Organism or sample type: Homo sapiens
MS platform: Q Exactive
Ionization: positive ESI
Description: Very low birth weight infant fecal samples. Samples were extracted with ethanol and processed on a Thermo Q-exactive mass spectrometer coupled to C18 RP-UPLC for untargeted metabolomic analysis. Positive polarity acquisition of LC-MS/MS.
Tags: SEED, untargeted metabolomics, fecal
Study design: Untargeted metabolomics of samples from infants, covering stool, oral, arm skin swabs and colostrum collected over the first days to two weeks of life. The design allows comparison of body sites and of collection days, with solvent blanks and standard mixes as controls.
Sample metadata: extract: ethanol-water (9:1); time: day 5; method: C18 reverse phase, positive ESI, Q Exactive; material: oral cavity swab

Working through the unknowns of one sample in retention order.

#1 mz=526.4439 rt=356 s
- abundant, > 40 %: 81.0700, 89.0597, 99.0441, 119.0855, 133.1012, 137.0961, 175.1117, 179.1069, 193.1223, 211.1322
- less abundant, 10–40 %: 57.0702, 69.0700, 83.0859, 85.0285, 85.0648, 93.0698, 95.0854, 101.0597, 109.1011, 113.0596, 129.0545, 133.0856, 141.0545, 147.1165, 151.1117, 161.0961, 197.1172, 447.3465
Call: Tentative composition C31H60NO5+.
Fragment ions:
211.1322 = C12H19O3+
197.1172 = C11H17O3+
193.1223 = C12H17O2+
179.1069 = C11H15O2+
175.1117 = C12H15O+
161.0961 = C11H13O+
151.1117 = C10H15O+
147.1165 = C11H15+
141.0545 = C7H9O3+
137.0961 = C9H13O+
133.1012 = C10H13+
129.0545 = C6H9O3+
119.0855 = C9H11+
113.0596 = C6H9O2+
109.1011 = C8H13+
101.0597 = C5H9O2+
99.0441 = C5H7O2+
95.0854 = C7H11+
93.0698 = C7H9+
85.0648 = C5H9O+
85.0285 = C4H5O2+
83.0859 = C6H11+
81.0700 = C6H9+
69.0700 = C5H9+
57.0702 = C4H9+

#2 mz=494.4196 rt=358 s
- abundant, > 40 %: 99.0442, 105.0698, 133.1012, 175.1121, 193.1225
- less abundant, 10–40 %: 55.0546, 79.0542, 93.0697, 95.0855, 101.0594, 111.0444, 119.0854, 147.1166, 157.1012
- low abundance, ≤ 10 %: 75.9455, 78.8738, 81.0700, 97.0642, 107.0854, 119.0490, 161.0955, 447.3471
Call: Likely formula C30H52O4 ([M+NH4]+, ion C30H56NO4+).
Fragment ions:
193.1225 = C12H17O2+
175.1121 = C12H15O+
161.0955 = C11H13O+
157.1012 = C12H13+
147.1166 = C11H15+
133.1012 = C10H13+
119.0854 = C9H11+
119.0490 = C8H7O+
111.0444 = C6H7O2+
107.0854 = C8H11+
105.0698 = C8H9+
101.0594 = C5H9O2+
99.0442 = C5H7O2+
97.0642 = C6H9O+
95.0855 = C7H11+
93.0697 = C7H9+
81.0700 = C6H9+
79.0542 = C6H7+
55.0546 = C4H7+

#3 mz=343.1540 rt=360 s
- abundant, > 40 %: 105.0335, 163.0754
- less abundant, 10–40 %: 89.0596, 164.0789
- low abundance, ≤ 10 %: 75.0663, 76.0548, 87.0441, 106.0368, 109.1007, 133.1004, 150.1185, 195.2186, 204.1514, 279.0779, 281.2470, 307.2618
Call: [M+H]+ of C20H22O5; best candidate, uncertain: Di(propylene glycol) dibenzoate, CC(COCC(C)OC(=O)c1ccccc1)OC(=O)c1ccccc1. Class: Benzene and substituted derivatives.
Fragment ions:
163.0754 = C10H11O2+
105.0335 = C7H5O+
Possible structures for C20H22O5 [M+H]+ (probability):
Di(propylene glycol) dibenzoate, CC(COCC(C)OC(=O)c1ccccc1)OC(=O)c1ccccc1 0.60
2-(2-benzoyloxypropoxy)propyl benzoate, CC(COC(=O)c1ccccc1)OCC(C)OC(=O)c1ccccc1 0.11
3-(3-benzoyloxypropoxy)propyl benzoate, O=C(OCCCOCCCOC(=O)c1ccccc1)c1ccccc1 0.10
2-(1-benzoyloxypropan-2-yloxy)propyl benzoate, CC(COC(=O)c1ccccc1)OC(C)COC(=O)c1ccccc1 0.09
something else 0.10

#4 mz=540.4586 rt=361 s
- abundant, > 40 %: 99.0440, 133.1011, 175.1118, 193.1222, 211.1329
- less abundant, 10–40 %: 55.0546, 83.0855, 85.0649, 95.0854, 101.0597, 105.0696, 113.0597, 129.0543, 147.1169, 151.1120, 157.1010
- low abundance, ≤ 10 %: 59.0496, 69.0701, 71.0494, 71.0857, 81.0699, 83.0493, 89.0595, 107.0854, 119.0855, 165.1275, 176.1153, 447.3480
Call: Tentative composition C32H62NO5+.
Fragment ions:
211.1329 = C12H19O3+
193.1222 = C12H17O2+
175.1118 = C12H15O+
165.1275 = C11H17O+
157.1010 = C12H13+
151.1120 = C10H15O+
147.1169 = C11H15+
133.1011 = C10H13+
129.0543 = C6H9O3+
119.0855 = C9H11+
113.0597 = C6H9O2+
107.0854 = C8H11+
105.0696 = C8H9+
101.0597 = C5H9O2+
99.0440 = C5H7O2+
95.0854 = C7H11+
85.0649 = C5H9O+
83.0855 = C6H11+
83.0493 = C5H7O+
81.0699 = C6H9+
71.0494 = C4H7O+
69.0701 = C5H9+
59.0496 = C3H7O+
55.0546 = C4H7+

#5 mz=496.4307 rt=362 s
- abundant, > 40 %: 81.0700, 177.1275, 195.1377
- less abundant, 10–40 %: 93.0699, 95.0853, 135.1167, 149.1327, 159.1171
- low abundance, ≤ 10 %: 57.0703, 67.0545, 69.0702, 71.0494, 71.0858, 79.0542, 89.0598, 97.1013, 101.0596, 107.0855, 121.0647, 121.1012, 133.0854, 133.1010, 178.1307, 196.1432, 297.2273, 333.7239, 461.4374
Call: Low-mass fragments fit 159.1171 C12H15+, 149.1327 C11H17+, 135.1167 C10H15+, 107.0855 C8H11+, 95.0853 C7H11+, 93.0699 C7H9+, 89.0598 C4H9O2+, 81.0700 C6H9+.

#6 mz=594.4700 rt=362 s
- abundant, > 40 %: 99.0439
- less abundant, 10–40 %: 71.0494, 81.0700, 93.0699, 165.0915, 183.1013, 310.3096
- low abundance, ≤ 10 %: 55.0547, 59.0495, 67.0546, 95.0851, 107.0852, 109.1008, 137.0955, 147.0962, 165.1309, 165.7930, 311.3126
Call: Tentative composition C35H64NO6+. A better scan would help confirm this.
Fragment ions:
310.3096 = C20H40NO+
183.1013 = C10H15O3+
165.0915 = C10H13O2+
137.0955 = C9H13O+
109.1008 = C8H13+
107.0852 = C8H11+
99.0439 = C5H7O2+
95.0851 = C7H11+
93.0699 = C7H9+
81.0700 = C6H9+
71.0494 = C4H7O+
67.0546 = C5H7+
59.0495 = C3H7O+

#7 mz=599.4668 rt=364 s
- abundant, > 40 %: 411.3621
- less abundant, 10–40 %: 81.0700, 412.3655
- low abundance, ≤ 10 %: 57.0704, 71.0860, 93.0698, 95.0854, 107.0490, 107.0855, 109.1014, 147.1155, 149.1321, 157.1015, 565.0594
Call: Likely formula C38H62O5 ([M+H]+, ion C38H63O5+). Class: Steroids and steroid derivatives.
Fragment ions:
411.3621 = C29H47O+
81.0700 = C6H9+
Possible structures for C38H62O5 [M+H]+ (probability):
CCC(CCC(C)C1CCC2C3C(=O)C=C4CC(OC(=O)CCCCCCCC(=O)O)CCC4(C)C3CCC12C)C(C)C (in silico) 0.13
CCCCCCCCCCCCC=CC12C(=O)OC3(C)OC4(C)OC(=O)C(=CC1CCCCCCCCCCCC)C4C32 0.06
something else 0.81

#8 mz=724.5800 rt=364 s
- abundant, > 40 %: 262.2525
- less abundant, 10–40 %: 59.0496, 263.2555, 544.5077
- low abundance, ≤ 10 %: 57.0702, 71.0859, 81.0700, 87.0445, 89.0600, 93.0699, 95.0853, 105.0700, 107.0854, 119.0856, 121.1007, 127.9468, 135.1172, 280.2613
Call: Low-mass fragments fit 93.0699 C7H9+, 59.0496 C3H7O+.

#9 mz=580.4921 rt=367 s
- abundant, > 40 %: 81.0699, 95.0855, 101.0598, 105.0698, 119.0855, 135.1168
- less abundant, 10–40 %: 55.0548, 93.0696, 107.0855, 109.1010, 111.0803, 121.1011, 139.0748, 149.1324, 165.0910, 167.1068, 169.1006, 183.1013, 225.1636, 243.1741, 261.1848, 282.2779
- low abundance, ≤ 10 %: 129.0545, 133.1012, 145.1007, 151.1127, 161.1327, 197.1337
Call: Formula candidates: C35H66NO5+ (100% of fragment height). The first would be C35H62O5 as [M+NH4]+. Assuming C35H66NO5+: peaks explained: 282.2779 C18H36NO+, 261.1848 C17H25O2+, 243.1741 C17H23O+, 225.1636 C17H21+, 183.1013 C10H15O3+, 169.1006 C13H13+, 167.1068 C10H15O2+, 165.0910 C10H13O2+, 161.1327 C12H17+, 151.1127 C10H15O+, 149.1324 C11H17+, 145.1007 C11H13+, 139.0748 C8H11O2+, 135.1168 C10H15+, 133.1012 C10H13+, 129.0545 C6H9O3+, 119.0855 C9H11+, 111.0803 C7H11O+, 109.1010 C8H13+, 107.0855 C8H11+, 105.0698 C8H9+, 101.0598 C5H9O2+, 95.0855 C7H11+, 93.0696 C7H9+, 81.0699 C6H9+, 55.0548 C4H7+.

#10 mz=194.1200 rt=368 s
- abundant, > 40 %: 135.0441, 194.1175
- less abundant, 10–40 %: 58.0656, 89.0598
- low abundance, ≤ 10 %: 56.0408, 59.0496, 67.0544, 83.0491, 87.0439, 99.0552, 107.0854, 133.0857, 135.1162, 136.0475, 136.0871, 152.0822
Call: Likely formula C11H15NO2 ([M+H]+, ion C11H16NO2+).
Fragment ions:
194.1175 = C11H16NO2+ (precursor)
135.1162 = C10H15+
135.0441 = C8H7O2+
107.0854 = C8H11+
87.0439 = C4H7O2+
83.0491 = C5H7O+
59.0496 = C3H7O+
58.0656 = C3H8N+
Possible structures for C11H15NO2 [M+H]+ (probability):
Butyl 4-aminobenzoate, CCCCOC(=O)c1ccc(N)cc1 0.20
pentyl pyridine-4-carboxylate, CCCCCOC(=O)c1ccncc1 0.04
something else 0.76

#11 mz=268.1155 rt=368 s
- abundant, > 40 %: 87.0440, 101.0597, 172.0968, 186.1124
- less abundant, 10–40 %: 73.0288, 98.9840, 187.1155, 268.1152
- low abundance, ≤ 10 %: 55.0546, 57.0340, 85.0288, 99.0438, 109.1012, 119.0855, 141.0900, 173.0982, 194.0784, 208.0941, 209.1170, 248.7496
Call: Likely formula C11H19NO5 ([M+Na]+, ion C11H19NNaO5+). Class: Carboxylic acids and derivatives. Another ion of the same compound would help confirm this.
Fragment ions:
268.1152 = C11H19NNaO5+ (precursor)
186.1124 = C9H16NO3+
172.0968 = C8H14NO3+
101.0597 = C5H9O2+
87.0440 = C4H7O2+
73.0288 = C3H5O2+

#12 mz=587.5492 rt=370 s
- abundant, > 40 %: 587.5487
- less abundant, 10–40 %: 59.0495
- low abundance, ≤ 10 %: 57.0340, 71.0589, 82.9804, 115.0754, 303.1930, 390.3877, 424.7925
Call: Likely N-[2-(hexadecanoylamino)ethyl]octadecanamide, CCCCCCCCCCCCCCCCCC(=O)NCCNC(=O)CCCCCCCCCCCCCCC or a close isomer (C36H72N2O2, [M+Na]+). Class: Fatty Acyls. Another ion of the same compound would help confirm this.
Fragment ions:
587.5487 = C36H72N2NaO2+ (precursor)
115.0754 = C6H11O2+
59.0495 = C3H7O+
57.0340 = C3H5O+

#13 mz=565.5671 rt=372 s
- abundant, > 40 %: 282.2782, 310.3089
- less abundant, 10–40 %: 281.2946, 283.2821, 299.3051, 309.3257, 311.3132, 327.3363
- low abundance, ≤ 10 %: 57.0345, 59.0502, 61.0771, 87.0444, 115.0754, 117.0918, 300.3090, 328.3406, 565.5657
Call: Likely N-[2-(hexadecanoylamino)ethyl]octadecanamide, CCCCCCCCCCCCCCCCCC(=O)NCCNC(=O)CCCCCCCCCCCCCCC or a close isomer (C36H72N2O2, [M+H]+). Class: Fatty Acyls.
Fragment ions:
565.5657 = C36H73N2O2+ (precursor)
327.3363 = C20H43N2O+
310.3089 = C20H40NO+
309.3257 = C20H41N2+
299.3051 = C18H39N2O+
282.2782 = C18H36NO+
281.2946 = C18H37N2+
Possible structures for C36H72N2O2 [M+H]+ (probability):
N-[2-(hexadecanoylamino)ethyl]octadecanamide, CCCCCCCCCCCCCCCCCC(=O)NCCNC(=O)CCCCCCCCCCCCCCC 0.73
something else 0.27

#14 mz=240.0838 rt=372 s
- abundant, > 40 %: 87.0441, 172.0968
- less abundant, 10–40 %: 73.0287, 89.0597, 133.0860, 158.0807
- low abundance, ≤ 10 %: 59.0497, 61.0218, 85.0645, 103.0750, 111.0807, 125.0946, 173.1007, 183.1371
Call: Likely formula C9H15NO5 ([M+Na]+, ion C9H15NNaO5+). Another ion of the same compound would help confirm this.
Fragment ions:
172.0968 = C8H14NO3+
158.0807 = C7H12NO3+
133.0860 = C6H13O3+
103.0750 = C5H11O2+
89.0597 = C4H9O2+
87.0441 = C4H7O2+
73.0287 = C3H5O2+

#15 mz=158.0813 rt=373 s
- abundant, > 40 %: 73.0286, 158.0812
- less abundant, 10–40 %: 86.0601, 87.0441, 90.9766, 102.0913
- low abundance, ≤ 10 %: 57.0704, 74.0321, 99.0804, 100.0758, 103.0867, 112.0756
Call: Tentative composition C7H12NO3+.
Fragment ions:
158.0812 = C7H12NO3+ (precursor)
112.0756 = C6H10NO+
102.0913 = C5H12NO+
100.0758 = C5H10NO+
87.0441 = C4H7O2+
86.0601 = C4H8NO+
73.0286 = C3H5O2+
57.0704 = C4H9+
